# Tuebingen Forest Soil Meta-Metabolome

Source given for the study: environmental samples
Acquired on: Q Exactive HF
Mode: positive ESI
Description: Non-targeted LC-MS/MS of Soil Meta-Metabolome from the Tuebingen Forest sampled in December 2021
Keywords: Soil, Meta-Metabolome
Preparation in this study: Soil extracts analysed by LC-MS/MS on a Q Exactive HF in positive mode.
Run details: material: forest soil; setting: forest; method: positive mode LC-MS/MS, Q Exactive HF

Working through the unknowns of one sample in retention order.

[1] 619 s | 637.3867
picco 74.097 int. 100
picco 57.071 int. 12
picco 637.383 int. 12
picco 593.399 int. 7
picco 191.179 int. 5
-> Ion formula probably C40H54NaO5+. Another ion of the same compound would help confirm this. Some main peaks are unassigned, so the spectrum may be mixed.

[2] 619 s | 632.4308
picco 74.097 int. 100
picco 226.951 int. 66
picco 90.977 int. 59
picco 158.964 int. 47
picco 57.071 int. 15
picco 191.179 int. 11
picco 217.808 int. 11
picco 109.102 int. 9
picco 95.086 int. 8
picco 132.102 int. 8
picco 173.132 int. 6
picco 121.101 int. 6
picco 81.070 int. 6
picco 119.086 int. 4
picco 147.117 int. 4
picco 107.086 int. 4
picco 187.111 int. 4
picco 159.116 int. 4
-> Ion formula probably C40H58NO5+. Another ion of the same compound would help confirm this. Some main peaks are unassigned, so the spectrum may be mixed.

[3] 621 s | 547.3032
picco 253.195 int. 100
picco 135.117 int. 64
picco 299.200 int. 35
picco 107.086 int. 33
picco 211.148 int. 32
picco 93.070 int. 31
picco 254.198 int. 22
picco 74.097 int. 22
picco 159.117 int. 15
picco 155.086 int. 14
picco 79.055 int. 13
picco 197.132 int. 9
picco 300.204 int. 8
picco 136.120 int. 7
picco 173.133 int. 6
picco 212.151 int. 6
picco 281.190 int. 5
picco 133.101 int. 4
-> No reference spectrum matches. No confident formula. By mass alone: 173.133 C13H17+, 159.117 C12H15+, 155.086 C12H11+, 135.117 C10H15+, 107.086 C8H11+, 93.070 C7H9+, 79.055 C6H7+.

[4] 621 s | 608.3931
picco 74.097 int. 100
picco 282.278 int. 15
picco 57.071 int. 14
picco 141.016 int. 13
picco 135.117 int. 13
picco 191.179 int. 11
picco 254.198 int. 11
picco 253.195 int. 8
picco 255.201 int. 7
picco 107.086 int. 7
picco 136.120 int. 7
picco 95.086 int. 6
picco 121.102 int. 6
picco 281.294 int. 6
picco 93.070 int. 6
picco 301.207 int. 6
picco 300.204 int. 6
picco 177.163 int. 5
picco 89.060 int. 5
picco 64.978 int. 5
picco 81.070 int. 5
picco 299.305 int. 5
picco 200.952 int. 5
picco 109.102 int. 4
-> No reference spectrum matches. No confident formula. By mass alone: 135.117 C10H15+, 121.102 C9H13+, 107.086 C8H11+, 95.086 C7H11+, 93.070 C7H9+, 89.060 C4H9O2+.

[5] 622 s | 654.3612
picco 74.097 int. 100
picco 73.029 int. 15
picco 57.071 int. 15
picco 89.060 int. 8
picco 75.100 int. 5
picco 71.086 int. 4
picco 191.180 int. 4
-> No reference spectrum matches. Ranked ion formulas (unconfirmed): C30H57NO12P+, score 0.45. By mass alone: 89.060 C4H9O2+, 74.097 C4H12N+.

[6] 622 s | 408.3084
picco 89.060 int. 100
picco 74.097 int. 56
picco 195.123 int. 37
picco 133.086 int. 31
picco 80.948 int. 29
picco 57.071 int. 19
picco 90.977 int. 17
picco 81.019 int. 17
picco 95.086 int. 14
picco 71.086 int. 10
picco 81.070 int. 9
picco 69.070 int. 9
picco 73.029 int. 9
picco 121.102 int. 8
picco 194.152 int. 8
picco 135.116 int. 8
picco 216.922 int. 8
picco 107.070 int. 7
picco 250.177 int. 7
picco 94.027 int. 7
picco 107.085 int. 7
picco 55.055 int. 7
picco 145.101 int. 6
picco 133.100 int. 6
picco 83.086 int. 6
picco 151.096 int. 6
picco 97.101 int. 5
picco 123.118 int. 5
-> C22H43NNaO4+; most likely C22H43NO4 as [M+Na]+. No structure assigned.
Annotated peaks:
  55.055 = C4H7+
  57.071 = C4H9+
  69.070 = C5H9+
  71.086 = C5H11+
  73.029 = C3H5O2+
  74.097 = C4H12N+
  81.019 = CH5O4+
  81.070 = C6H9+
  83.086 = C6H11+
  94.027 = C3H5NNaO+
  95.086 = C7H11+
  97.101 = C7H13+
  107.070 = C4H11O3+
  107.085 = C8H11+
  121.102 = C9H13+
  123.118 = C9H15+
  133.100 = C10H13+
  135.116 = C10H15+
  145.101 = C11H13+
  151.096 = C6H15O4+
  194.152 = C10H21NNaO+

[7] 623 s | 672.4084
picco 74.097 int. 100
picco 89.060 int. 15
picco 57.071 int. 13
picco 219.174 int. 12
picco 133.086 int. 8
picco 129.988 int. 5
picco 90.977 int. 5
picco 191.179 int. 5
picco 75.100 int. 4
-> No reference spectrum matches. No confident formula. By mass alone: 133.086 C6H13O3+, 89.060 C4H9O2+. Possible markers: 89.060 (polyethylene glycol unit).

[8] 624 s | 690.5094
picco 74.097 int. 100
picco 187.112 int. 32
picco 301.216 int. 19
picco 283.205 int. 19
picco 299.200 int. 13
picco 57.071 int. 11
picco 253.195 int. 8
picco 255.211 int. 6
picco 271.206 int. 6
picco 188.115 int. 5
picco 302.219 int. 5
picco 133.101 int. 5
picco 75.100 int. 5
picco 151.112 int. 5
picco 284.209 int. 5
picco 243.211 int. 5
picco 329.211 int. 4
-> Ion formula probably C44H68NO5+. This scan alone may not settle the call.
Annotated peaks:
  57.071 = C4H9+
  133.101 = C10H13+
  151.112 = C10H15O+
  187.112 = C13H15O+
  243.211 = C18H27+
  253.195 = C19H25+
  255.211 = C19H27+
  271.206 = C19H27O+
  283.205 = C20H27O+
  299.200 = C20H27O2+
  301.216 = C20H29O2+
  329.211 = C21H29O3+

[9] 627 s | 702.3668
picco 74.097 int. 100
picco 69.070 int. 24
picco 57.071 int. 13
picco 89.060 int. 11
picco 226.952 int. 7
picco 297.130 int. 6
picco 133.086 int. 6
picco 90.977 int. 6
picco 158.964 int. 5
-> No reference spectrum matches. No confident formula. By mass alone: 133.086 C6H13O3+, 89.060 C4H9O2+, 74.097 C4H12N+.

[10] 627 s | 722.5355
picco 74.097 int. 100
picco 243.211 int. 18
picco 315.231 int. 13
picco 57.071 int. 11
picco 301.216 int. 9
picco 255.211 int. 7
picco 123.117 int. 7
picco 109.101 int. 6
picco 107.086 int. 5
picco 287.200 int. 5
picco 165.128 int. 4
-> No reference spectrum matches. No confident formula. By mass alone: 123.117 C9H15+, 109.101 C8H13+.

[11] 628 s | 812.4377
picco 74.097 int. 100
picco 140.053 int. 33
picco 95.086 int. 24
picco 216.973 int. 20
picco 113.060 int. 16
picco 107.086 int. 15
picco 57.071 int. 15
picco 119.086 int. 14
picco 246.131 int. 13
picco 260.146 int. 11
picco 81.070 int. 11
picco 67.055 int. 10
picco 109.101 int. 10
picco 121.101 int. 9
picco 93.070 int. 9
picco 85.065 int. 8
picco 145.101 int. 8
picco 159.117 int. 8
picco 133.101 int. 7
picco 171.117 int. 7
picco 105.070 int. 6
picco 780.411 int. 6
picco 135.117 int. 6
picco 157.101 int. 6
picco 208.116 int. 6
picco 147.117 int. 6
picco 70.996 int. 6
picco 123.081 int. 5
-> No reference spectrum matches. No confident formula. By mass alone: 171.117 C13H15+, 159.117 C12H15+, 157.101 C12H13+, 147.117 C11H15+, 145.101 C11H13+, 135.117 C10H15+, 133.101 C10H13+, 123.081 C8H11O+, 121.101 C9H13+, 119.086 C9H11+, 113.060 C6H9O2+, 109.101 C8H13+, 107.086 C8H11+, 105.070 C8H9+, 95.086 C7H11+, 93.070 C7H9+, 85.065 C5H9O+, 81.070 C6H9+.

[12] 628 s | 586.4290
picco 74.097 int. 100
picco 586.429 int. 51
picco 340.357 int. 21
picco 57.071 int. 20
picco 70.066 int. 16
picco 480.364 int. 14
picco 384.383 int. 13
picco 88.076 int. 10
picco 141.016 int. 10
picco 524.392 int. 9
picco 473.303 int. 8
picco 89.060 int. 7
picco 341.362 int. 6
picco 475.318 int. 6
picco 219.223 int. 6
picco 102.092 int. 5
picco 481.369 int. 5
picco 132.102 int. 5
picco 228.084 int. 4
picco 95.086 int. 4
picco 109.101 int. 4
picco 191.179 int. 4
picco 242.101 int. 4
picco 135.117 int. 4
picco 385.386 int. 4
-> Ion formula probably C30H61NNaO8+. Another ion of the same compound would help confirm this.
Annotated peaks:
  57.071 = C4H9+
  70.066 = C4H8N+
  74.097 = C4H12N+
  88.076 = C4H10NO+
  95.086 = C7H11+
  102.092 = C5H12NO+
  109.101 = C8H13+
  132.102 = C6H14NO2+
  135.117 = C10H15+
  141.016 = C4H6NaO4+
  191.179 = C14H23+
  228.084 = C8H15NNaO5+
  242.101 = C9H17NNaO5+
  340.357 = C22H46NO+
  384.383 = C24H50NO2+
  524.392 = C28H55NNaO6+ (C2H6O2 lost)
  586.429 = C30H61NNaO8+ precursor

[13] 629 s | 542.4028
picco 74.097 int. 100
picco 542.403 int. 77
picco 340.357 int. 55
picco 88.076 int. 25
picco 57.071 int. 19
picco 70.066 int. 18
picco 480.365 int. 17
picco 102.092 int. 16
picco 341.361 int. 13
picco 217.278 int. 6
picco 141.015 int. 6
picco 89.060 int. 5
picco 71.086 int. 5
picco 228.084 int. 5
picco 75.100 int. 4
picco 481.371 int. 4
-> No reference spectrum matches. No confident formula. By mass alone: 102.092 C5H12NO+, 89.060 C4H9O2+, 88.076 C4H10NO+, 71.086 C5H11+.

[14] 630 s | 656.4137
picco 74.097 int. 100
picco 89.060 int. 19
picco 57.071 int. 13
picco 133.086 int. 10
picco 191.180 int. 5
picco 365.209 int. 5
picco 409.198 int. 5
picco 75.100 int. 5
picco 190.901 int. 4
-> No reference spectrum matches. No confident formula. By mass alone: 133.086 C6H13O3+, 89.060 C4H9O2+, 74.097 C4H12N+. Possible markers: 89.060 (polyethylene glycol unit).

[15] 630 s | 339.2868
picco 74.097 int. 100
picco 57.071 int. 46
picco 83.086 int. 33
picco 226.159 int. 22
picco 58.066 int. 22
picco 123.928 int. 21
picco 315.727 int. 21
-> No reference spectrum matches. No confident formula. By mass alone: 83.086 C6H11+, 74.097 C4H12N+.

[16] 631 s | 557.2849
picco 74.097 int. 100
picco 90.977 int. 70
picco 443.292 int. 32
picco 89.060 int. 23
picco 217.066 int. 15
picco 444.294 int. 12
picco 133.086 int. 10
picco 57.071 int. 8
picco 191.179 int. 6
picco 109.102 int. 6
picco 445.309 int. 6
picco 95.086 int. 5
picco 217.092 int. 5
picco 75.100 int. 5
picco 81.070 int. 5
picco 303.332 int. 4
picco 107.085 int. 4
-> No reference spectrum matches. No confident formula. By mass alone: 133.086 C6H13O3+, 109.102 C8H13+, 89.060 C4H9O2+, 74.097 C4H12N+. Possible markers: 89.060 (polyethylene glycol unit).

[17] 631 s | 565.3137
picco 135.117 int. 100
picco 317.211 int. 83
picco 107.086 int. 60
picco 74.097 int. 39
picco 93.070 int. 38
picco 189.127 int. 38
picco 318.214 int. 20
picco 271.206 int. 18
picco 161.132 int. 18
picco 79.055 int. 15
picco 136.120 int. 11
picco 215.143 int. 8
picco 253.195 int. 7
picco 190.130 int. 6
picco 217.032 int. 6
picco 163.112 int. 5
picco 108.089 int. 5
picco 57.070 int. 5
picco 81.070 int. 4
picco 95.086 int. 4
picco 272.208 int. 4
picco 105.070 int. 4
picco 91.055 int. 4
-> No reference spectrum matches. No confident formula. By mass alone: 161.132 C12H17+, 135.117 C10H15+, 107.086 C8H11+, 93.070 C7H9+, 79.055 C6H7+.

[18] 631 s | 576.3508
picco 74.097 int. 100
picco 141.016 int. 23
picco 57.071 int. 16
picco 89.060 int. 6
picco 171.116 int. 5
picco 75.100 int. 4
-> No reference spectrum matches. Ranked ion formulas (unconfirmed): C30H51NNaO8+, score 0.19. By mass alone: 89.060 C4H9O2+, 74.097 C4H12N+.

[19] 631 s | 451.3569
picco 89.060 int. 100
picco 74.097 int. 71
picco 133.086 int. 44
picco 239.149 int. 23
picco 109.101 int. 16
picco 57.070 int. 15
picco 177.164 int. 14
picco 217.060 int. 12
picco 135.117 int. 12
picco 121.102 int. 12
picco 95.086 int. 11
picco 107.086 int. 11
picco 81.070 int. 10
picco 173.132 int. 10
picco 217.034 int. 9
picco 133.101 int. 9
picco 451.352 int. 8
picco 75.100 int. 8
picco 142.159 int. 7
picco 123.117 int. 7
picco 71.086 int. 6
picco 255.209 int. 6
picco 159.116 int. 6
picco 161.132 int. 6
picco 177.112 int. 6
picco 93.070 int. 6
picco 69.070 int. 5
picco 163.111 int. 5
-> [M+H]+ of C31H46O2; a weak lead is Phylloquinone, CC(=CCC1=C(C)C(=O)c2ccccc2C1=O)CCCC(C)CCCC(C)CCCC(C)C or something close to it. Likely class: Prenol lipids.
Structure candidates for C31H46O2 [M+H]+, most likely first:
  Phylloquinone, CC(=CCC1=C(C)C(=O)c2ccccc2C1=O)CCCC(C)CCCC(C)CCCC(C)C, p=0.58
  CC(=CCC1=C(C)C(=O)c2ccccc2C1=O)CCCCC(C)CCCC(C)CCC(C)C, p=0.04
  other, p=0.38
Annotated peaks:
  57.070 = C4H9+
  69.070 = C5H9+
  71.086 = C5H11+
  81.070 = C6H9+
  93.070 = C7H9+
  95.086 = C7H11+
  107.086 = C8H11+
  109.101 = C8H13+
  121.102 = C9H13+
  123.117 = C9H15+
  133.101 = C10H13+
  135.117 = C10H15+
  159.116 = C12H15+
  161.132 = C12H17+
  163.111 = C11H15O+
  173.132 = C13H17+
  177.164 = C13H21+
  451.352 = C31H47O2+ precursor
